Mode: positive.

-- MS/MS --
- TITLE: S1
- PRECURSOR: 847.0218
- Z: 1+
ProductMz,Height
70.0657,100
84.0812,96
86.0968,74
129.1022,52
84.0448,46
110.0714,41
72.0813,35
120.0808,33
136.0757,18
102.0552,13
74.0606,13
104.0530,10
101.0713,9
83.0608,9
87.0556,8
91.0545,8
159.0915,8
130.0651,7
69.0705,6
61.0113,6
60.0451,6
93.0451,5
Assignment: Low-mass fragments fit 120.0808 C8H10N+, 110.0714 C5H8N3+, 102.0552 C4H8NO2+, 86.0968 C5H12N+, 84.0812 C5H10N+, 84.0448 C4H6NO+, 72.0813 C4H10N+, 70.0657 C4H8N+. It comes off at 359 s.

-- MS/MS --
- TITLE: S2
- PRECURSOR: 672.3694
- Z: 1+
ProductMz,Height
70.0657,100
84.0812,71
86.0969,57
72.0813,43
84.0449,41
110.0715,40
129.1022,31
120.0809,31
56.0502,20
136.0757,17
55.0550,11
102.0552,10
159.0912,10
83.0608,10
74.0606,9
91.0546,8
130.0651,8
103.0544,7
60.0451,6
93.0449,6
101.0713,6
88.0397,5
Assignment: Low-mass fragments fit 120.0809 C8H10N+, 110.0715 C5H8N3+, 86.0969 C5H12N+, 84.0812 C5H10N+, 84.0449 C4H6NO+, 72.0813 C4H10N+, 70.0657 C4H8N+, 56.0502 C3H6N+. It comes off at 360 s.

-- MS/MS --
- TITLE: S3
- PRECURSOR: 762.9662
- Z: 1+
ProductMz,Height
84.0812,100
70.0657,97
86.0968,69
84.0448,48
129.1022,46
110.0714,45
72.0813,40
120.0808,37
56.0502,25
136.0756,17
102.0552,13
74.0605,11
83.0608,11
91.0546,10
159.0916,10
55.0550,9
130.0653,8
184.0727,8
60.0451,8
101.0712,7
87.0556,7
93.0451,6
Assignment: Low-mass fragments fit 120.0808 C8H10N+, 110.0714 C5H8N3+, 86.0968 C5H12N+, 84.0812 C5H10N+, 84.0448 C4H6NO+, 72.0813 C4H10N+, 70.0657 C4H8N+, 56.0502 C3H6N+. It comes off at 362 s.

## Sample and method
Source: Mus musculus
Instrument: Q Exactive Plus
Sample metadata: material: oesophagus; treatment: infected, vehicle (water); time: 17 days after infection; method: C8 column, positive mode, Q Exactive Plus; strain: C3H/HeJ; health: acute Chagas disease
Data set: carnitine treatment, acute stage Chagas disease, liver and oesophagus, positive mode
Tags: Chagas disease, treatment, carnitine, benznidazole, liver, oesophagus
